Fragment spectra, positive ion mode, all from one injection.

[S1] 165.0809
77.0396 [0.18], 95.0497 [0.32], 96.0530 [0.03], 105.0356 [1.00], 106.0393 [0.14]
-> Tentative composition C10H11O2+. The selected precursor is its M+2 isotope peak. Retention 6.8 min.

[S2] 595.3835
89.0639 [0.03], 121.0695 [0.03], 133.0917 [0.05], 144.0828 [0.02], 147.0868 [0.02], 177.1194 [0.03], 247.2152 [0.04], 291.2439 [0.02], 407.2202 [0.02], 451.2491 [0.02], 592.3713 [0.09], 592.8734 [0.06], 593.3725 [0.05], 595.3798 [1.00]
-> Tentative composition C31H56NaO9+. This scan alone may not settle the call. Retention 7.0 min.

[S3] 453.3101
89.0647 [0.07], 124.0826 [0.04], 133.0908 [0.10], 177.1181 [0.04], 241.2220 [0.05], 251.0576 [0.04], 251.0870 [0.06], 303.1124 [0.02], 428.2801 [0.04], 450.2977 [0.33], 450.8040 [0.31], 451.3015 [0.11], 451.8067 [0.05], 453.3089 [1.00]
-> Tentative composition C22H45O9+. The call may need more than this one scan. Retention 7.2 min.

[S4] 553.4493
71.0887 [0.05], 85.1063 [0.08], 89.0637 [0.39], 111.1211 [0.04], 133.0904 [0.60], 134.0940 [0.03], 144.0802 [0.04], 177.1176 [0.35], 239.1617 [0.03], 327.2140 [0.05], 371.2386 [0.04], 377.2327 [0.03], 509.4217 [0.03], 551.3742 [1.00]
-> Tentative composition C28H61N2O8+. This ion alone may not settle the call. Some main peaks are unassigned, so the spectrum may be mixed. Retention 7.3 min.

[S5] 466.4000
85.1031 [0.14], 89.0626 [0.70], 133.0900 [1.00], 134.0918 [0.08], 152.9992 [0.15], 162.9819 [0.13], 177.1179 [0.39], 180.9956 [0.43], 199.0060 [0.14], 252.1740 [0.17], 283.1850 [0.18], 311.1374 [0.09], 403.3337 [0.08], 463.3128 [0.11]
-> Small ions: 85.1031 C6H13+. Formula: undetermined. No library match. Retention 7.5 min.

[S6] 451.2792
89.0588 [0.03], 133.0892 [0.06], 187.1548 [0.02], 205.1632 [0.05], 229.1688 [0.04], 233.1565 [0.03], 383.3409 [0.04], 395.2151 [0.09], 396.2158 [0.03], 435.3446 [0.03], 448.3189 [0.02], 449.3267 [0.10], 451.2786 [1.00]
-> Tentative composition C27H40NaO4+. This ion alone may not settle the call. Retention 7.8 min.

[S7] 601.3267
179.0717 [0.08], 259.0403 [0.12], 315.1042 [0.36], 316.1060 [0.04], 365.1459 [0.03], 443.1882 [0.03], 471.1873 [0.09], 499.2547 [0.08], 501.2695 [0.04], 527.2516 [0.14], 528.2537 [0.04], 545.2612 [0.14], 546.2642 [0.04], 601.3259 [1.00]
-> Precursor loses C4H8 to 545.2612. Formula candidates: C30H49O12+ 0.08. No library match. Retention 8.2 min.

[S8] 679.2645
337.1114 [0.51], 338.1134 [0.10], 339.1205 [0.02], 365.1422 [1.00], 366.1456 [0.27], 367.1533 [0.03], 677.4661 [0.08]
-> Formula candidates: C33H43O15+ 0.21. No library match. Retention 8.6 min.

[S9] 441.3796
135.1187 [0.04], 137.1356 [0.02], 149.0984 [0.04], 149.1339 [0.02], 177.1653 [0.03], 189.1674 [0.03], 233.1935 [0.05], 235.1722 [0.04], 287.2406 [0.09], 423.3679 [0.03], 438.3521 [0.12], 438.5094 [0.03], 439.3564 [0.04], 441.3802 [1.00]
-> Precursor loses H2O to 423.3679. Small ions: 149.1339 C11H17+, 135.1187 C10H15+. Formula: undetermined. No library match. Retention 8.9 min.

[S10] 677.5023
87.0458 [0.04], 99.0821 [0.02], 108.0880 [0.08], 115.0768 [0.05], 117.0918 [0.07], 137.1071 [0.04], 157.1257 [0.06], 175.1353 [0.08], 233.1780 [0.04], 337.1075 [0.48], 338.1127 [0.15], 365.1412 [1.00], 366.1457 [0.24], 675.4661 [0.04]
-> Tentative composition C37H70N2NaO7+. This scan alone may not settle the call. Retention 9.0 min.

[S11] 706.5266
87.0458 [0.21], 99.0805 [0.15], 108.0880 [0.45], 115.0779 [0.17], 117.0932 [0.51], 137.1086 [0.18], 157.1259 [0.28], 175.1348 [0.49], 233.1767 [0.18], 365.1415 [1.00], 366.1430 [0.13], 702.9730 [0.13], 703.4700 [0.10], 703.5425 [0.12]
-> Tentative composition C41H73NO6P+. This ion alone may not settle the call. Retention 9.2 min.

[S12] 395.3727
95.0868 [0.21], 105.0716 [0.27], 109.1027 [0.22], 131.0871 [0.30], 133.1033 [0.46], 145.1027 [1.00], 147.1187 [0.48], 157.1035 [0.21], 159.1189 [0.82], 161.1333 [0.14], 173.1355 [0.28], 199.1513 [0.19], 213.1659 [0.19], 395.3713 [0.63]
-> Tentative composition C29H47+. This scan alone may not settle the call. Confidence 0.83. Retention 9.2 min.
Annotated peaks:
- 95.0868 = C7H11+
- 105.0716 = C8H9+
- 109.1027 = C8H13+
- 131.0871 = C10H11+
- 133.1033 = C10H13+
- 145.1027 = C11H13+
- 147.1187 = C11H15+
- 159.1189 = C12H15+
- 161.1333 = C12H17+
- 213.1659 = C16H21+
- 395.3713 = C29H47+ precursor
Possible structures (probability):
- 0.13 Ikshusterol, CCC(CCC(C)C1CCC2C3C(O)C=C4CC(O)CCC4(C)C3CCC12C)C(C)C as [M+H-2H2O]+
- 0.03 Stigmast-4-ene-3,6-diol, CCC(CCC(C)C1CCC2C3CC(O)C4=CC(O)CCC4(C)C3CCC12C)C(C)C as [M+H-2H2O]+
- 0.03 CCC(CCC(C)C1CCC2C3C=CC4=CC=CCC4(C)C3CCC12C)C(C)C as [M+H]+
- 0.81 something else

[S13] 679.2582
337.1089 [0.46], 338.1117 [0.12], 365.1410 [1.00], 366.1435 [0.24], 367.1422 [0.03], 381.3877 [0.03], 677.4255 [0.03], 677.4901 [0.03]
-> Formula candidates: C33H43O15+ 0.34; C31H44NaO15+ 0.19. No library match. Retention 9.3 min.

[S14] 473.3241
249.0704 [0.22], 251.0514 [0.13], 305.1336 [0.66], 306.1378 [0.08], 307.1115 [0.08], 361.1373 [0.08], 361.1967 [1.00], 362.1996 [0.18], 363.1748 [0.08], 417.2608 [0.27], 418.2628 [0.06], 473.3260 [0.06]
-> C29H46O3P+; most likely C29H45O3P as [M+H]+. No structure assigned. Likely class: Benzene and substituted derivatives. This scan alone may not settle the call. Confidence 0.77. Retention 9.3 min.
Annotated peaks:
- 305.1336 = C17H22O3P+
- 361.1967 = C21H30O3P+
- 417.2608 = C25H38O3P+ (C4H8 lost)
Possible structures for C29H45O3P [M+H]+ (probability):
- 0.18 CC(C)(C)c1ccc(OP(C)(=O)Oc2ccc(C(C)(C)C)cc2C(C)(C)C)c(C(C)(C)C)c1
- 0.10 bis(2,4-ditert-butylphenyl) methyl phosphite, COP(Oc1ccc(C(C)(C)C)cc1C(C)(C)C)Oc1ccc(C(C)(C)C)cc1C(C)(C)C
- 0.08 Cc1cc(C(C)(C)C)c(OP(O)Oc2ccc(C(C)(C)C)cc2C(C)(C)C)c(C(C)(C)C)c1
- 0.64 something else

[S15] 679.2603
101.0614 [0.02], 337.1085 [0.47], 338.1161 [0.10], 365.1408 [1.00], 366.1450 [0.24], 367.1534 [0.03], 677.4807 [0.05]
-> Formula candidates: C33H43O15+ 0.38. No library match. Retention 9.3 min.

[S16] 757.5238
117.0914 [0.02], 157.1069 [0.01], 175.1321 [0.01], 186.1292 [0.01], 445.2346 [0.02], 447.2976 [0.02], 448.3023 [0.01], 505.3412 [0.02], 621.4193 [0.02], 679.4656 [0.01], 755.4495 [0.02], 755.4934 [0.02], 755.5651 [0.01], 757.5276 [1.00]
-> Tentative composition C42H75N2NaO6P+. This ion alone may not settle the call. Retention 9.4 min.

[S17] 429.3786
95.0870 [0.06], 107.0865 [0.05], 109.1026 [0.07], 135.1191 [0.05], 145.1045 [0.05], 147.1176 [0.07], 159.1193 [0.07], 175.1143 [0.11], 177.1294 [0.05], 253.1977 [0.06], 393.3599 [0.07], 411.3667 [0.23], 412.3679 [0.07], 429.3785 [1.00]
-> Composition C29H49O2+; not identified further. This scan alone may not settle the call. Confidence 0.92. Retention 9.4 min.
Annotated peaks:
- 95.0870 = C7H11+
- 107.0865 = C8H11+
- 109.1026 = C8H13+
- 147.1176 = C11H15+
- 177.1294 = C12H17O+
- 411.3667 = C29H47O+ (H2O lost)
- 429.3785 = C29H49O2+ precursor

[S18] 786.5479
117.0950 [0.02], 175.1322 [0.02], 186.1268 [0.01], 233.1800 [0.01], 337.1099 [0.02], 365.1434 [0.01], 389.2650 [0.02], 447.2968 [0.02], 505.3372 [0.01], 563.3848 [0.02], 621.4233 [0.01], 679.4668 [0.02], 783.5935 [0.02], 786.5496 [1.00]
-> A weak lead: PC O-36:6, C44H78NO7P, [M+Na]+. This ion alone may not settle the call. Confidence 0.60. Retention 9.5 min.
Annotated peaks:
- 175.1322 = C9H19O3+
- 786.5496 = C44H78NNaO7P+ precursor

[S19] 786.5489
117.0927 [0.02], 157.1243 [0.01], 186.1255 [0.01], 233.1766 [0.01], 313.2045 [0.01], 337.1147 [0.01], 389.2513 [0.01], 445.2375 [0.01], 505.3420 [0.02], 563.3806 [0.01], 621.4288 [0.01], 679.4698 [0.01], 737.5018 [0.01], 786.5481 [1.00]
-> A weak lead: PC O-36:6, C44H78NO7P, [M+Na]+. This ion alone may not settle the call. Confidence 0.56. Retention 9.6 min.
Annotated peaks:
- 117.0927 = C6H13O2+
- 157.1243 = C9H17O2+
- 186.1255 = C11H17NNa+
- 233.1766 = C12H25O4+
- 786.5481 = C44H78NNaO7P+ precursor

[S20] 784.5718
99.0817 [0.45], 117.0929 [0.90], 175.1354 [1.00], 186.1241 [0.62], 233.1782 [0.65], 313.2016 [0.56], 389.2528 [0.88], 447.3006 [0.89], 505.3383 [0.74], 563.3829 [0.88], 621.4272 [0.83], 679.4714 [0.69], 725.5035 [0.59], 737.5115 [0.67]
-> [M]+ of C44H83NO6PS; a weak lead is arachidonoyl monothiophosphatidylcholine, CCCCCC=CCC=CCC=CCC=CCCCC(=O)SC(COCCCCCCCCCCCCCCCC)COP(=O)(O)OCC[N+](C)(C)C or something close to it. This scan alone may not settle the call. Confidence 0.51. Retention 9.6 min.
Annotated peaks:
- 99.0817 = C6H11O+
- 117.0929 = C6H13O2+
- 447.3006 = C27H44O3P+
- 725.5035 = C41H74O6PS+ (C3H9N lost)
Possible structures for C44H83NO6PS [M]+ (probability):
- 0.27 arachidonoyl monothiophosphatidylcholine, CCCCCC=CCC=CCC=CCC=CCCCC(=O)SC(COCCCCCCCCCCCCCCCC)COP(=O)(O)OCC[N+](C)(C)C
- 0.73 something else

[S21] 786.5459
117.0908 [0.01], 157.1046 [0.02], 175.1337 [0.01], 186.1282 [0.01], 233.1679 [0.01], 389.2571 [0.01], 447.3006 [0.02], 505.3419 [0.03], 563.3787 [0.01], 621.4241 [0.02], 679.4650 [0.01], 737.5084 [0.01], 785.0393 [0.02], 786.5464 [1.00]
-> Likely the lipid PC O-36:6 (C44H78NO7P, [M+Na]+). This ion alone may not settle the call. Confidence 0.71. Retention 9.7 min.
Annotated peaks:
- 117.0908 = C6H13O2+
- 175.1337 = C9H19O3+
- 186.1282 = C13H16N+
- 786.5464 = C44H78NNaO7P+ precursor

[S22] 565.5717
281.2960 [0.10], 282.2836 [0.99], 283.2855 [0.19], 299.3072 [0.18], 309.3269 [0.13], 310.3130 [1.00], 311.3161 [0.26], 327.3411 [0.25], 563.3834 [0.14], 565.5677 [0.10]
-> Likely N-[2-(hexadecanoylamino)ethyl]octadecanamide, CCCCCCCCCCCCCCCCCC(=O)NCCNC(=O)CCCCCCCCCCCCCCC or a close isomer (C36H72N2O2, [M+H]+). Likely class: Fatty Acyls. Confidence 0.73. Retention 9.7 min.
Annotated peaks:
- 281.2960 = C18H37N2+
- 299.3072 = C18H39N2O+
- 309.3269 = C20H41N2+
- 310.3130 = C20H40NO+
- 327.3411 = C20H43N2O+
- 565.5677 = C36H73N2O2+ precursor
Possible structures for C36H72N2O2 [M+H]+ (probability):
- 0.73 N-[2-(hexadecanoylamino)ethyl]octadecanamide, CCCCCCCCCCCCCCCCCC(=O)NCCNC(=O)CCCCCCCCCCCCCCC
- 0.27 something else

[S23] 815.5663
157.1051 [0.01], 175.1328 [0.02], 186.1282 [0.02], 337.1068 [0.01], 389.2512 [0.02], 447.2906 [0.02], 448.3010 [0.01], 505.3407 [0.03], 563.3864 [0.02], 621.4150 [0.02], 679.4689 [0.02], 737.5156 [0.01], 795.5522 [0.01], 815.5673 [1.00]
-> Tentative composition C46H81NaO8P+. This ion alone may not settle the call. Confidence 0.52. Retention 9.8 min.
Annotated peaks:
- 175.1328 = C9H19O3+
- 815.5673 = C46H81NaO8P+ precursor

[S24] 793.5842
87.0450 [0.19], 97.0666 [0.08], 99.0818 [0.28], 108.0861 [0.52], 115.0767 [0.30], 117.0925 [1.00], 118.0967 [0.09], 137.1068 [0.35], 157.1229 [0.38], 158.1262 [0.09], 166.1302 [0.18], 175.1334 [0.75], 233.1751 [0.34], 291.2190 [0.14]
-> Small ions: 97.0666 C6H9O+, 87.0450 C4H7O2+. Formula: undetermined. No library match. Retention 9.8 min.

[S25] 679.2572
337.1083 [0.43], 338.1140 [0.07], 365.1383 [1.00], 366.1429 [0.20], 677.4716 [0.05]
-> Formula candidates: C33H43O15+ 0.25; C40H39O10+ 0.09. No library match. Retention 9.9 min.

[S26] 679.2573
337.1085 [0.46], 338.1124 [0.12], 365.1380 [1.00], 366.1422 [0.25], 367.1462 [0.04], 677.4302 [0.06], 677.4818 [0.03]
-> Formula candidates: C33H43O15+ 0.25. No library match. Retention 10.0 min.

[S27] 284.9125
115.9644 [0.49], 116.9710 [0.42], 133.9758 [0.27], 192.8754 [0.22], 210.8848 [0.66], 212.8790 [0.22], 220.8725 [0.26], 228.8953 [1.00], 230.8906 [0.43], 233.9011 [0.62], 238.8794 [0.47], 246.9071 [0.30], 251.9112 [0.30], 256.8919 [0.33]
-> Likely inorganic or metal-containing ion. Confidence 0.80. Retention 10.5 min.

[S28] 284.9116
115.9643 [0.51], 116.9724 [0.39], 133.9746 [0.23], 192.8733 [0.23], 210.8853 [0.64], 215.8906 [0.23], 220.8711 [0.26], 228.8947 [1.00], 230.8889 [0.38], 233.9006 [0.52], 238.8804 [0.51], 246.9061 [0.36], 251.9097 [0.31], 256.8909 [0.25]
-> Likely inorganic or metal-containing ion. Confidence 0.80. Retention 11.1 min.

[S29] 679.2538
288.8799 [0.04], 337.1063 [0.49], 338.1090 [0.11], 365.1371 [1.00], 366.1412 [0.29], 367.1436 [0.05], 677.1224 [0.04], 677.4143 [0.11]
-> Formula candidates: C40H39O10+ 0.22. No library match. Retention 11.2 min.

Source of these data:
Organism: Homo sapiens
Acquired on: maXis
Preparation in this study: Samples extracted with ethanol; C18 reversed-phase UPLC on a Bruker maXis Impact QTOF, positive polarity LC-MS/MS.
Method: C18 RP-UPLC maXis Impact positive mode
Material: skin swab
Clinical group: healthy late preterm infant
Accession: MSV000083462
